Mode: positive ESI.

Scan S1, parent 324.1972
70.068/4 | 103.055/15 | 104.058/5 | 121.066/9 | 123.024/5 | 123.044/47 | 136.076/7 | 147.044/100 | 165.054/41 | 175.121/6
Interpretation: Low-mass fragments fit 136.076 C8H10NO+, 123.044 C7H7O2+. No formula scored well. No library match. It comes off at 198 s.

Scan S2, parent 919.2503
177.055/2 | 287.055/100 = C15H11O6+ | 288.059/16 | 289.059/2 | 919.252/10 = precursor
Interpretation: Tentatively COc1cc(C=CC(=O)OCC2OC(Oc3cc4c(OC5OC(CO)C(O)C(O)C5O)cc(O)cc4[o+]c3-c3ccc(O)c(O)c3)C(OC3OCC(O)C(O)C3O)C(O)C2O)ccc1O or a related isomer (C42H47O23, [M]+). Confidence 0.52. It comes off at 202 s.
Chance of each structure for C42H47O23 [M]+: 14% COc1cc(C=CC(=O)OCC2OC(Oc3cc4c(OC5OC(CO)C(O)C(O)C5O)cc(O)cc4[o+]c3-c3ccc(O)c(O)c3)C(OC3OCC(O)C(O)C3O)C(O)C2O)ccc1O; 8% COc1cc(C=CC(=O)OCC2OC(OCC3OC(Oc4cc5c(O)cc(O)cc5[o+]c4-c4ccc(O)c(O)c4)C(OCC4OC(O)C(O)C4O)C(O)C3O)C(O)C(O)C2O)ccc1O; 7% Cyanidin 3-xylosyl(feruloylglucosyl)galactoside, COc1cc(C=CC(=O)OCC2OC(OCC3OC(Oc4cc5c(O)cc(O)cc5[o+]c4-c4ccc(O)c(O)c4)C(OC4OCC(O)C(O)C4O)C(O)C3O)C(O)C(O)C2O)ccc1O; 71% other

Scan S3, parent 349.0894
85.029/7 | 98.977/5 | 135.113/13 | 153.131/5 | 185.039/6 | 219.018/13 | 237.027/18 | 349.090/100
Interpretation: Composition C15H18NaO8+; not identified further. Another ion of the same compound would help confirm this. It comes off at 200 s.

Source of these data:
Source given for the study: food metagenome
MS platform: maXis
This injection: method: C18 RP-UHPLC, Bruker maXis Impact Q-TOF, positive mode LC-MS/MS; extract: ethanol; material: food and beverage
Study: Global Foodomics dataset 3500
Repository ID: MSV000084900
